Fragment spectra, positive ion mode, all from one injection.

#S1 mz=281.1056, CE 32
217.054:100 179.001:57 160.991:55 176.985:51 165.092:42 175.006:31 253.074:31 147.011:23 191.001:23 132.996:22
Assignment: Tentative formulas, best first: C11H21O6S+, score 0.42. Neutral losses: C2H4 to 253.074. Low-mass fragments fit 165.092 C10H13O2+. Observed at 13.3 min.

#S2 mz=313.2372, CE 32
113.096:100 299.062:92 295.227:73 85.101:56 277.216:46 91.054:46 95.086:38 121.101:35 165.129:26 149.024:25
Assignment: Neutral losses: H2O to 295.227, 2 H2O to 277.216. Low-mass fragments fit 121.101 C9H13+, 113.096 C7H13O+, 95.086 C7H11+, 91.054 C7H7+, 85.101 C6H13+. The spectrum may be mixed. Observed at 13.3 min.

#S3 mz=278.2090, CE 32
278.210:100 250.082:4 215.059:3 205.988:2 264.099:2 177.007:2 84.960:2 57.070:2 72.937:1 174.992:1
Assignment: The ion is C15H29NNaO2+. This ion alone may not settle the call. Observed at 13.3 min.

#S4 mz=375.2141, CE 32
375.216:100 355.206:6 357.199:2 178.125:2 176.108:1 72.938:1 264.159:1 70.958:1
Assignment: The ion is C20H32NaO5+. A better scan would help confirm this. Observed at 13.3 min.

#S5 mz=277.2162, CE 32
277.215:100[C18H29O2+ precursor] 249.079:45 93.070:20[C7H9+] 208.884:19 263.094:19 259.208:17 135.117:17[C10H15+] 231.067:15 235.174:14 81.070:14[C6H9+]
Assignment: The ion is C18H29O2+. Confidence 0.99. The spectrum may be mixed. Observed at 13.3 min.

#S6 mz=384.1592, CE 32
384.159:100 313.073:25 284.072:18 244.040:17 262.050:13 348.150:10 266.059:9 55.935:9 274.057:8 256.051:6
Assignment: Probably not a sample metabolite as such: iron adduct ion, FeC18H32O5+. Confidence 0.64. Observed at 13.3 min.

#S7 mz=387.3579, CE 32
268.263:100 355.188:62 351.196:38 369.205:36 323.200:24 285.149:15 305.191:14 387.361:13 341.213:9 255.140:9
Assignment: The ion is C22H47N2O3+. A better scan would help confirm this. The spectrum may be mixed. Observed at 13.3 min.

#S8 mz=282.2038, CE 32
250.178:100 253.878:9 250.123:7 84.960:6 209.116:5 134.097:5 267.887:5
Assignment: Neutral losses: CH4O to 250.178. Observed at 13.3 min.

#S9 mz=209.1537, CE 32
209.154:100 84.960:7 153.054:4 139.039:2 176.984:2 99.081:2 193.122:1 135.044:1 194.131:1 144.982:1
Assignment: Tentative composition C13H21O2+. This spectrum alone may not be enough to confirm it. Observed at 13.3 min.

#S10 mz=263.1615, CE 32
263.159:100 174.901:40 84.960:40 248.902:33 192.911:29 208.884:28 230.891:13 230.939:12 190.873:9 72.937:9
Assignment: Likely inorganic or metal-containing ion. Confidence 0.80. The spectrum may be mixed. Observed at 13.3 min.

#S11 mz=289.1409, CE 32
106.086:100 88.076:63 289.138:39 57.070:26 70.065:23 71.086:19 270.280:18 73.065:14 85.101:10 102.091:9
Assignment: Low-mass fragments fit 106.086 C4H12NO2+, 102.091 C5H12NO+, 88.076 C4H10NO+, 85.101 C6H13+, 73.065 C4H9O+, 71.086 C5H11+, 70.065 C4H8N+, 57.070 C4H9+. The spectrum may be mixed. Observed at 13.3 min.

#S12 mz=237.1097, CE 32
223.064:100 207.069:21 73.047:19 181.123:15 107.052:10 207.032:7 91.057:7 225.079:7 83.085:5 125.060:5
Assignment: Likely siloxane background ion. Confidence 0.95. The spectrum may be mixed. Observed at 13.4 min.

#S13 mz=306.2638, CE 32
73.065:100[C4H9O+] 145.122:22[C8H17O2+] 221.884:11 55.054:9[C4H7+] 219.871:8 220.880:6 203.875:5 202.872:4 84.960:4 80.948:4
Assignment: Tentative composition C16H36NO4+. This ion alone may not settle the call. Confidence 0.72. Observed at 13.4 min.

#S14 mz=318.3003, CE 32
318.300:100[C18H40NO3+ precursor] 270.279:26[C17H36NO+ loss of CH4O2] 220.885:8 88.076:7[C4H10NO+] 218.869:6 122.081:5[C4H12NO3+] 202.874:5 74.060:3[C3H8NO+] 118.086:3[C5H12NO2+] 304.939:3
Assignment: C18H40NO3+; most likely C18H39NO3 as [M+H]+. No structure assigned. Class: Organonitrogen compounds. Confidence 0.80. Observed at 13.4 min.
Chance of each structure for C18H39NO3 [M+H]+: 0.43 N,N-bis(2-hydroxyethyl)tetradecan-1-amine oxide, CCCCCCCCCCCCCC[N+]([O-])(CCO)CCO; 0.57 not listed

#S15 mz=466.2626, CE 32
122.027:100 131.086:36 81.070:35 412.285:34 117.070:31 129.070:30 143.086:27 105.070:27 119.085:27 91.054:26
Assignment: Tentative formulas, best first: C25H40NO5S+, score 0.68. Under C25H40NO5S+: peaks explained: 143.086 C11H11+, 131.086 C10H11+, 129.070 C10H9+, 122.027 C3H8NO2S+, 119.085 C9H11+, 117.070 C9H9+, 105.070 C8H9+, 91.054 C7H7+, 81.070 C6H9+. Observed at 13.4 min.

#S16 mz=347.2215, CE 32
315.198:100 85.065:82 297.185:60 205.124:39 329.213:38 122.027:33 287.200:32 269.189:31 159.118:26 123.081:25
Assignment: Neutral losses: C2H4O2 to 287.200. Low-mass fragments fit 123.081 C8H11O+, 85.065 C5H9O+. Observed at 13.4 min.

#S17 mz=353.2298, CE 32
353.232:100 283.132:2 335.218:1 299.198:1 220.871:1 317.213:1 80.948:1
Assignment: Tentative composition C18H34NaO5+. A better scan would help confirm this. Observed at 13.4 min.

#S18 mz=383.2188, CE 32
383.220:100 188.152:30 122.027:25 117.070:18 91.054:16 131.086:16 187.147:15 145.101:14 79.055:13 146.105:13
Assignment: The ion is C22H32NaO4+. This ion alone may not settle the call. The spectrum may be mixed. Observed at 13.4 min.

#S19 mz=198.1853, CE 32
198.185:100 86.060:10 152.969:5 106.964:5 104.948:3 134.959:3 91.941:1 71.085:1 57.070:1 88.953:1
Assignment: Likely inorganic or metal-containing ion. Confidence 0.80. Observed at 13.4 min.

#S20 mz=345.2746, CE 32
226.217:100[C14H28NO+] 345.279:11[C18H37N2O4+ precursor]
Assignment: Tentative composition C18H37N2O4+. Class: Carboxylic acids and derivatives. Confidence 0.60. Observed at 13.4 min.
Chance of each structure for C18H36N2O4 [M+H]+: 0.35 CCCCCCCCCCCC(=O)NCCN(CCO)CC(=O)O; 0.65 not listed

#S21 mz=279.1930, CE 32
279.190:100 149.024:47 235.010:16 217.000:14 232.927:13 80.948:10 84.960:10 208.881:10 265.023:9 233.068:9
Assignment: No annotation. Observed at 13.4 min.

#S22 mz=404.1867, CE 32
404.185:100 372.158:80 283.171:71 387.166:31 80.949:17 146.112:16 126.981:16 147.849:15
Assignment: Tentative composition C20H31NNaO4S+. This ion alone may not settle the call. Observed at 13.4 min.

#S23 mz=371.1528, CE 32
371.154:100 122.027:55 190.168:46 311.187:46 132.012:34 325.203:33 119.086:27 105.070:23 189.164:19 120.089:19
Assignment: Low-mass fragments fit 119.086 C9H11+, 105.070 C8H9+. The spectrum may be mixed. Observed at 13.4 min.

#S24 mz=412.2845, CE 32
412.285:100[C26H38NO3+ precursor] 337.252:36[C24H33O+ loss of C2H5NO2] 319.244:24 76.039:16[C2H6NO2+] 209.132:14[C16H17+] 107.085:12[C8H11+] 81.070:9[C6H9+] 213.168:8 142.041:8[C10H6O+•] 131.085:8[C10H11+]
Assignment: Tentative composition C26H38NO3+. Class: Steroids and steroid derivatives. Confidence 0.76. Observed at 13.4 min.
Chance of each structure for C26H41NO5 [M+H-2H2O]+: 0.09 7-oxo-glycolithocholate, CC(CCC(=O)NCC(=O)O)C1CCC2C3C(=O)CC4CC(O)CCC4(C)C3CCC12C; 0.06 CC(CCC(=O)NCC(=O)O)C1CCC2C3CCC4CC(=O)CCC4(C)C3CC(O)C12C (in silico); 0.85 not listed

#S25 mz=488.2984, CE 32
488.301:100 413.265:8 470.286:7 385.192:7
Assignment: The ion is C26H43NNaO6+. A better scan would help confirm this. Observed at 13.4 min.

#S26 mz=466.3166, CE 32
122.027:100 81.069:39[C6H9+] 145.102:35[C11H13+] 157.102:34 337.247:31 117.070:28[C9H9+] 412.282:28[C23H40O6+•] 131.086:22[C10H11+] 227.180:22[C17H23+] 205.961:21
Assignment: Tentative composition C26H44NO6+. Confidence 0.85. Observed at 13.4 min.

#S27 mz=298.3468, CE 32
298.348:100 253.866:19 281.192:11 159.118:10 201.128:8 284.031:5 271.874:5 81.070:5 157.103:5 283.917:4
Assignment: Tentative composition C20H44N+. The spectrum may be mixed. Observed at 13.4 min.

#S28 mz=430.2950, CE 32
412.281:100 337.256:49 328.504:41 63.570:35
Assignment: The ion is C26H40NO4+. A better scan would help confirm this. Observed at 13.4 min.

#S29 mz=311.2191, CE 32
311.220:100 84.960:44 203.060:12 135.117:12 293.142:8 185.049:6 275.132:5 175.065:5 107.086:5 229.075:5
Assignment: Low-mass fragments fit 107.086 C8H11+. The spectrum may be mixed. Observed at 13.4 min.

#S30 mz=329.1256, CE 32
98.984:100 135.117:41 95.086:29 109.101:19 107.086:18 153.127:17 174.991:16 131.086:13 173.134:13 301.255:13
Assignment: Low-mass fragments fit 135.117 C10H15+, 109.101 C8H13+, 107.086 C8H11+, 95.086 C7H11+. Observed at 13.4 min.

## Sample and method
Organism: Homo sapiens
Acquired on: Thermo Q Exactive HF-X Orbitrap
Clinical group: low semen quality
Birth outcome: Not-live birth
Material: seminal plasma
Sample: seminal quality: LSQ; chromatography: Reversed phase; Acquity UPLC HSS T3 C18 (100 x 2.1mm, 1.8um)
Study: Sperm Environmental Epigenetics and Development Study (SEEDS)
